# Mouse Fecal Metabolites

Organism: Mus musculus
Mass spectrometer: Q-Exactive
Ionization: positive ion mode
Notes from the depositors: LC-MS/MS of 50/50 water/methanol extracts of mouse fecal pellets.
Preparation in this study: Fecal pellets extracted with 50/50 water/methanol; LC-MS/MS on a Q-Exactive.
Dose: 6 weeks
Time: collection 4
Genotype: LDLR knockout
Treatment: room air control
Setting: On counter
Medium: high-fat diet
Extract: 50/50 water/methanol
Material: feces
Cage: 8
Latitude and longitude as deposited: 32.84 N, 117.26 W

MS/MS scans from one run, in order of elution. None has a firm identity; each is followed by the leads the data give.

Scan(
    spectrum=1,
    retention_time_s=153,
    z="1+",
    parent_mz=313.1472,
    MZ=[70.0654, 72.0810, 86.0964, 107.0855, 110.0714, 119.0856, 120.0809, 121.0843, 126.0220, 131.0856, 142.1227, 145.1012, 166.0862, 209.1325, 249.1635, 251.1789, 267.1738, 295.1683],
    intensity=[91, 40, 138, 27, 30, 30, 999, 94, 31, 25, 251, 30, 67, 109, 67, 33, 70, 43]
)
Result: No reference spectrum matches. No formula scored well. Fragments with one fitting formula: 120.0809 C8H10N+, 86.0964 C5H12N+, 70.0654 C4H8N+. Often a marker: 120.0809 (phenylalanine immonium); isomers are possible.

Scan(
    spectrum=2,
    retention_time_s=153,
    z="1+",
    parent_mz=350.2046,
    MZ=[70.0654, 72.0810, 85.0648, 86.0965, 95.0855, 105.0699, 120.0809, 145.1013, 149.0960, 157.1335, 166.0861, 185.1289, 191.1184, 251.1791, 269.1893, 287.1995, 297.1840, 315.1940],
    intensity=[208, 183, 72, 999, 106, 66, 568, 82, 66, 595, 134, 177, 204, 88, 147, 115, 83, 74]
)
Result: Likely formula C18H27N3O4 ([M+H]+, ion C18H28N3O4+). Class: Polypeptides. (p = 0.97).
Ranked candidates for C18H27N3O4 [M+H]+: Ala-Ile-Phe, CCC(C)C(NC(=O)C(C)N)C(=O)NC(Cc1ccccc1)C(=O)O, p=0.08; Leu-Ala-Phe, CC(C)CC(N)C(=O)NC(C)C(=O)NC(Cc1ccccc1)C(=O)O, p=0.05; not listed, p=0.87
Peaks: 70.0654 C4H8N+; 72.0810 C4H10N+; 85.0648 C5H9O+; 86.0965 C5H12N+; 95.0855 C7H11+; 105.0699 C8H9+; 120.0809 C8H10N+; 145.1013 C11H13+; 149.0960 C10H13O+; 157.1335 C8H17N2O+; 166.0861 C9H12NO2+; 185.1289 C9H17N2O2+; 191.1184 C11H15N2O+; 269.1893 C17H23N3+•; 287.1995 C17H25N3O+•

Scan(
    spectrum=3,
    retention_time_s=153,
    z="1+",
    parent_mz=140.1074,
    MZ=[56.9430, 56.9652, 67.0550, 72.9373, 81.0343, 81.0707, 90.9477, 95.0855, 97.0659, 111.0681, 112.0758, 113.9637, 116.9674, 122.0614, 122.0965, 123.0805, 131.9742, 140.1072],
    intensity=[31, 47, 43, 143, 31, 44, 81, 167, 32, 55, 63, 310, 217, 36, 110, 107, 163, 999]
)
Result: Best ion formula, uncertain: C8H14NO+.

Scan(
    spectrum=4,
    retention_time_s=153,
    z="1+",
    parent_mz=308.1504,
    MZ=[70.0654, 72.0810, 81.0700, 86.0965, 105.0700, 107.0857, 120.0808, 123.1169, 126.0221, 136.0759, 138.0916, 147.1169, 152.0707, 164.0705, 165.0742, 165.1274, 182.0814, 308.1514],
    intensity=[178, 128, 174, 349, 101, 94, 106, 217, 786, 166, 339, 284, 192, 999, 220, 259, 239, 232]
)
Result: Likely formula C13H25NO5S ([M+H]+, ion C13H26NO5S+). (p = 0.83).
Peaks: 70.0654 C4H8N+; 72.0810 C4H10N+; 81.0700 C6H9+; 86.0965 C5H12N+; 105.0700 C8H9+; 107.0857 C8H11+; 120.0808 C8H10N+; 123.1169 C9H15+; 126.0221 C2H8NO3S+; 136.0759 C8H10NO+; 138.0916 C8H12NO+; 147.1169 C11H15+; 152.0707 C8H10NO2+; 164.0705 C9H10NO2+; 165.1274 C11H17O+; 308.1514 precursor

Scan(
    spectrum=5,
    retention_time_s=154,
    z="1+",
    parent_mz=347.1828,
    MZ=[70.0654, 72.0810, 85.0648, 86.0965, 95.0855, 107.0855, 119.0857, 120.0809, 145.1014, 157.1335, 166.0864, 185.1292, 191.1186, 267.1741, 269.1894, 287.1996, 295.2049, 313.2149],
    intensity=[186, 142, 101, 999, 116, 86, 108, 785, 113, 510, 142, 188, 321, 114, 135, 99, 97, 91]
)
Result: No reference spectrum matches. No formula scored well. Losses from the precursor: C6H10O5 to 185.1292. Fragments with one fitting formula: 145.1014 C11H13+, 120.0809 C8H10N+, 119.0857 C9H11+, 107.0855 C8H11+, 95.0855 C7H11+, 86.0965 C5H12N+, 72.0810 C4H10N+, 70.0654 C4H8N+. Often a marker: 120.0809 (phenylalanine immonium), 86.0965 (leucine or isoleucine immonium), 70.0654 (proline immonium); isomers are possible.

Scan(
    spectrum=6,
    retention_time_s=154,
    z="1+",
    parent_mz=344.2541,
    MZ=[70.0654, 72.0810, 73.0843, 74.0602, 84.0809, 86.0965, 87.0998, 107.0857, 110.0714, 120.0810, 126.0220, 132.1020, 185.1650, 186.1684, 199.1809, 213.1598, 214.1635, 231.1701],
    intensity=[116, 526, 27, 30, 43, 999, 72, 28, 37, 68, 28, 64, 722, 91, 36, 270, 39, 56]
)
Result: [M+H]+ of C17H33N3O4; a weak lead is Val-Leu-Ile, CCC(C)C(NC(=O)C(CC(C)C)NC(=O)C(N)C(C)C)C(=O)O or something close to it. Class: Polypeptides. (p = 0.51).
Ranked candidates for C17H33N3O4 [M+H]+: Val-Ile-Ile, CCC(C)C(NC(=O)C(NC(=O)C(N)C(C)C)C(C)CC)C(=O)O, p=0.06; Val-Ile-Leu, CCC(C)C(NC(=O)C(N)C(C)C)C(=O)NC(CC(C)C)C(=O)O, p=0.04; Val-Leu-Ile, CCC(C)C(NC(=O)C(CC(C)C)NC(=O)C(N)C(C)C)C(=O)O, p=0.03; not listed, p=0.87
Peaks: 70.0654 C4H8N+; 72.0810 C4H10N+; 84.0809 C5H10N+; 86.0965 C5H12N+; 120.0810 C8H10N+; 132.1020 C6H14NO2+; 185.1650 C10H21N2O+; 213.1598 C11H21N2O2+; 231.1701 C11H23N2O3+

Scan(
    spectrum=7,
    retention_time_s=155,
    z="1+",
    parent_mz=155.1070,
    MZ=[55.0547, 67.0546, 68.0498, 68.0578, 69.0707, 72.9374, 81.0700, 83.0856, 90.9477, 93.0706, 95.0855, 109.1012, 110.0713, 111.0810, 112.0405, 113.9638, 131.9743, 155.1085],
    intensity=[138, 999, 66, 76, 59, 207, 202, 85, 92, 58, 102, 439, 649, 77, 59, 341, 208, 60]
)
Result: Likely formula C9H14O2 ([M+H]+, ion C9H15O2+). (p = 0.85).
Peaks: 55.0547 C4H7+; 67.0546 C5H7+ (loss of C4H8O2); 69.0707 C5H9+ (loss of C4H6O2); 81.0700 C6H9+ (loss of C3H6O2); 83.0856 C6H11+ (loss of C3H4O2); 93.0706 C7H9+ (loss of C2H6O2); 95.0855 C7H11+ (loss of C2H4O2); 109.1012 C8H13+ (loss of CH2O2); 111.0810 C7H11O+ (loss of C2H4O); 155.1085 precursor

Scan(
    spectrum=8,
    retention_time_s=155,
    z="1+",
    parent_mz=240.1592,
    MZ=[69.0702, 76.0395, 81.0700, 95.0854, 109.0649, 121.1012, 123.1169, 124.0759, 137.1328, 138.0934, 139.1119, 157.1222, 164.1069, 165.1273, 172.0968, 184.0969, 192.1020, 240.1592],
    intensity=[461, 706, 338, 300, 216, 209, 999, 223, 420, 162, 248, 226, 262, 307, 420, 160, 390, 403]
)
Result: Likely formula C13H21NO3 ([M+H]+, ion C13H22NO3+). Class: Carboxylic acids and derivatives. (p = 0.72).
Ranked candidates for C13H21NO3 [M+H]+: CC(C)=CCCC(C)=CCC(=O)NCC(=O)O (in silico), p=0.10; C=C(C)C(CC=C(C)C)CC(=O)NCC(=O)O (in silico), p=0.04; not listed, p=0.86
Peaks: 69.0702 C5H9+; 76.0395 C2H6NO2+; 81.0700 C6H9+; 95.0854 C7H11+; 109.0649 C7H9O+; 121.1012 C9H13+; 123.1169 C9H15+; 124.0759 C7H10NO+; 137.1328 C10H17+; 139.1119 C9H15O+; 157.1222 C9H17O2+ (loss of C4H5NO); 164.1069 C10H14NO+ (loss of C3H8O2); 165.1273 C11H17O+ (loss of C2H5NO2); 172.0968 C8H14NO3+ (loss of C5H8); 184.0969 C9H14NO3+ (loss of C4H8); 192.1020 C11H14NO2+ (loss of C2H8O); 240.1592 precursor
